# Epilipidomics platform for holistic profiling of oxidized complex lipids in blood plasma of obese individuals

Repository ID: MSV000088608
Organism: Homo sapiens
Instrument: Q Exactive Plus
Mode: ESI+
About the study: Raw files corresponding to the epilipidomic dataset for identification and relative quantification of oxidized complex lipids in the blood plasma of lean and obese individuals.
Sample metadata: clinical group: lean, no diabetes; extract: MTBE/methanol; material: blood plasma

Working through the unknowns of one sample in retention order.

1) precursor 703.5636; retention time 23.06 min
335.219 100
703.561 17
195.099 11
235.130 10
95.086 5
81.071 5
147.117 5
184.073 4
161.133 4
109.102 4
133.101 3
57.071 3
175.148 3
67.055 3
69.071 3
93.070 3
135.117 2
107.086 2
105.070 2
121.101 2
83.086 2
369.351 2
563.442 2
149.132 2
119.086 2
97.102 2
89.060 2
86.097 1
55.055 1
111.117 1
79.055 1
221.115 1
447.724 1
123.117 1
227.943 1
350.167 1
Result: Tentative composition C45H76NaO4+.

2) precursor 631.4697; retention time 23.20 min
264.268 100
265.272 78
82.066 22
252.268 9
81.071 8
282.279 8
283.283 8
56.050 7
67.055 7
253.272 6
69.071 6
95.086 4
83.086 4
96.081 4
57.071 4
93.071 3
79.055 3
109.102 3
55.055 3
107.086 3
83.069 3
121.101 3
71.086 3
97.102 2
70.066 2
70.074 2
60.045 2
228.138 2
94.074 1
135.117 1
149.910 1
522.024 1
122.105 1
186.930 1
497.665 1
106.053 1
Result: Small ions: 82.066 C5H8N+, 81.071 C6H9+, 69.071 C5H9+, 67.055 C5H7+. No confident formula. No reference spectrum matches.

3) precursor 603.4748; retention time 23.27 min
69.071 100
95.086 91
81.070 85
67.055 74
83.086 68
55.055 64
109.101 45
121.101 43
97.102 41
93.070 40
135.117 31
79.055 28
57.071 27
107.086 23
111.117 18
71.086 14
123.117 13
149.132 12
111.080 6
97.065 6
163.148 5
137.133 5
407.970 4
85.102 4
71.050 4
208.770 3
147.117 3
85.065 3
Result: Small ions: 135.117 C10H15+, 123.117 C9H15+, 121.101 C9H13+, 111.117 C8H15+, 111.080 C7H11O+, 109.101 C8H13+, 107.086 C8H11+, 97.102 C7H13+, 97.065 C6H9O+, 95.086 C7H11+, 93.070 C7H9+, 83.086 C6H11+, 81.070 C6H9+, 79.055 C6H7+, 71.086 C5H11+, 69.071 C5H9+. Tentative formulas, best first: C34H68O6P+, score 0.41. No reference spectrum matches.

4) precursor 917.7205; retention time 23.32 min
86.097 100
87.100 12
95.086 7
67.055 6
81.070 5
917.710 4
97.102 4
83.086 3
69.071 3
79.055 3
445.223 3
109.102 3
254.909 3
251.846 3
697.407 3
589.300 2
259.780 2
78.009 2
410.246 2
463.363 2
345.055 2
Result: Small ions: 95.086 C7H11+, 86.097 C5H12N+, 67.055 C5H7+. Possible markers: 86.097 (leucine or isoleucine immonium). No confident formula. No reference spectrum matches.

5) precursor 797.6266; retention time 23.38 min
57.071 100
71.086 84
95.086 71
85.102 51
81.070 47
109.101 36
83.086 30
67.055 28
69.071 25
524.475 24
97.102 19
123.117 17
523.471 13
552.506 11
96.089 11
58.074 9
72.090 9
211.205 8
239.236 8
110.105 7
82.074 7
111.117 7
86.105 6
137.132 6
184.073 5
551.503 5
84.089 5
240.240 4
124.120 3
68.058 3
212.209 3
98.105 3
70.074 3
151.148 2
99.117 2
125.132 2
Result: Small ions: 123.117 C9H15+, 111.117 C8H15+, 109.101 C8H13+, 97.102 C7H13+, 95.086 C7H11+, 85.102 C6H13+, 83.086 C6H11+, 81.070 C6H9+, 71.086 C5H11+, 69.071 C5H9+. No confident formula. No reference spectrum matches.

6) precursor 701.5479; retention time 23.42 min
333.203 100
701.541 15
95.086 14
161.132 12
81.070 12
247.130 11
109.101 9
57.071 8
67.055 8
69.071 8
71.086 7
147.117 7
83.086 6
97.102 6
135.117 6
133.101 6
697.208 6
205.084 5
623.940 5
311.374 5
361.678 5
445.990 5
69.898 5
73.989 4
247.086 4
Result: Tentative composition C45H74NaO4+.

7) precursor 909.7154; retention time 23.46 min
821.625 100
95.086 52 C7H11+
81.071 49 C6H9+
67.055 39 C5H7+
247.130 38
69.071 34 C5H9+
567.402 27
93.070 24 C7H9+
121.101 24 C9H13+
335.218 23
83.086 22 C6H11+
109.102 21 C8H13+
539.369 20
79.055 18 C6H7+
107.086 17 C8H11+
97.102 16 C7H13+
135.117 13 C10H15+
71.086 12 C5H11+
655.487 12
575.504 10
627.461 10 C37H64NaO6+
909.714 9 C55H98NaO8+ (precursor)
317.208 9
597.493 9
487.373 8
91.054 8 C7H7+
91.059 7
184.073 6
119.087 6 C9H11+
149.133 6 C11H17+
97.065 6 C6H9O+
459.348 6 C29H47O4+
433.476 6
85.102 5 C6H13+
501.884 5
732.868 5
Result: Tentative composition C55H98NaO8+.

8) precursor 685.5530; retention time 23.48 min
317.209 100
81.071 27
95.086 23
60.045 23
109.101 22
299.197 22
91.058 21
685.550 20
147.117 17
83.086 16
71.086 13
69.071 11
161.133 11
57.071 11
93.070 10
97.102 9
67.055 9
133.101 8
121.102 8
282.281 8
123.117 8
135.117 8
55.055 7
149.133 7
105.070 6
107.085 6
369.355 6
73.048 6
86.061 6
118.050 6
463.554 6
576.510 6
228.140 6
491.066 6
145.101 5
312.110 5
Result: Tentative composition C45H74NaO3+. This scan alone may not settle the call.

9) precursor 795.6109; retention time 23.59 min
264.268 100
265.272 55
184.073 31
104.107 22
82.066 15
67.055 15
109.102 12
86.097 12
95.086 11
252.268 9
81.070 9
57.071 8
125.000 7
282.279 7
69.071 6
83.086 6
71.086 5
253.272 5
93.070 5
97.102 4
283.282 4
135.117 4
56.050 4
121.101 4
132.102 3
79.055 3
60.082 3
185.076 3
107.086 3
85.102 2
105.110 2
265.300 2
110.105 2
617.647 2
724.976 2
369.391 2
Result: Small ions: 109.102 C8H13+, 104.107 C5H14NO+, 95.086 C7H11+, 86.097 C5H12N+, 83.086 C6H11+, 82.066 C5H8N+, 81.070 C6H9+, 71.086 C5H11+, 69.071 C5H9+, 67.055 C5H7+. Possible markers: 104.107 (choline). No confident formula. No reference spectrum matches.

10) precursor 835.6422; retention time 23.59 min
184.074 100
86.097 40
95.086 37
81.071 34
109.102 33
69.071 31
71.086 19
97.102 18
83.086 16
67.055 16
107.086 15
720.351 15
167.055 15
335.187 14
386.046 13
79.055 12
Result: Small ions: 109.102 C8H13+, 107.086 C8H11+, 97.102 C7H13+, 95.086 C7H11+, 86.097 C5H12N+, 83.086 C6H11+, 81.071 C6H9+, 71.086 C5H11+. No confident formula. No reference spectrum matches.

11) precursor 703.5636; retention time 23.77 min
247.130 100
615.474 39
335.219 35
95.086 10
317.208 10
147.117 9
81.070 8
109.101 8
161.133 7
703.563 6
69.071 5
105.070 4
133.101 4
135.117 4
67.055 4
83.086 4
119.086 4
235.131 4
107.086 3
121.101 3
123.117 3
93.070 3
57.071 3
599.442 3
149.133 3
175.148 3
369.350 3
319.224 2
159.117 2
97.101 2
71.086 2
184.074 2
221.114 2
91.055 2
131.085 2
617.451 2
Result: Tentative composition C45H76NaO4+.

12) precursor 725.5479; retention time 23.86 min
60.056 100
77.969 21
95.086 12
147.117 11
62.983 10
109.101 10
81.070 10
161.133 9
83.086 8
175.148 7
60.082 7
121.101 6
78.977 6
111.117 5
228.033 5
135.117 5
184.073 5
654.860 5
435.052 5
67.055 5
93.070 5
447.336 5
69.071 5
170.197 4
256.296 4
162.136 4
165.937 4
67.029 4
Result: Small ions: 161.133 C12H17+, 121.101 C9H13+, 111.117 C8H15+, 109.101 C8H13+, 95.086 C7H11+, 83.086 C6H11+, 81.070 C6H9+. No confident formula. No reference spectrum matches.

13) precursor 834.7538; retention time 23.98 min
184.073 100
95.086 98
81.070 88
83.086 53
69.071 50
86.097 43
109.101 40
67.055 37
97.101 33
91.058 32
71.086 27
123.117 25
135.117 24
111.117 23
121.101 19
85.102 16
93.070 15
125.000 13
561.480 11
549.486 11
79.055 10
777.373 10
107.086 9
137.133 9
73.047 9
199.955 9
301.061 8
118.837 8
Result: Small ions: 137.133 C10H17+, 121.101 C9H13+, 109.101 C8H13+, 107.086 C8H11+, 97.101 C7H13+, 95.086 C7H11+, 93.070 C7H9+, 86.097 C5H12N+, 85.102 C6H13+, 83.086 C6H11+, 81.070 C6H9+, 79.055 C6H7+, 69.071 C5H9+, 67.055 C5H7+. No confident formula. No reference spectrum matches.

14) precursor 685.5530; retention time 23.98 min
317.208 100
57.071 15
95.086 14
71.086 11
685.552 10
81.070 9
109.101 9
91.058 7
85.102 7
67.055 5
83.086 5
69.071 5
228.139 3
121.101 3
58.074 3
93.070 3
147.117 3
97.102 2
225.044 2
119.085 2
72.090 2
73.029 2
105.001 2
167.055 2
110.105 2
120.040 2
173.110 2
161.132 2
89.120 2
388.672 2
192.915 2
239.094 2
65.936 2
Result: Tentative composition C45H74NaO3+.

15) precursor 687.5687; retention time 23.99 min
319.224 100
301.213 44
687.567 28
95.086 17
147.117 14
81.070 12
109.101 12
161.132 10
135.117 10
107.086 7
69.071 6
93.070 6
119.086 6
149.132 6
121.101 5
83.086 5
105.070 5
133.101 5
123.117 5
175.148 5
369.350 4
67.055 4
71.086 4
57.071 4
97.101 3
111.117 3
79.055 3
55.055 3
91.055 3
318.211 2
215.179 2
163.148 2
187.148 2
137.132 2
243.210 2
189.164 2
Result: Tentative composition C45H76NaO3+.

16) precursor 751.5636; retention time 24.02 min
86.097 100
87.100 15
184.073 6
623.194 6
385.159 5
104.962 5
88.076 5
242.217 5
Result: Small ions: 88.076 C4H10NO+, 86.097 C5H12N+. No confident formula. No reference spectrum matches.
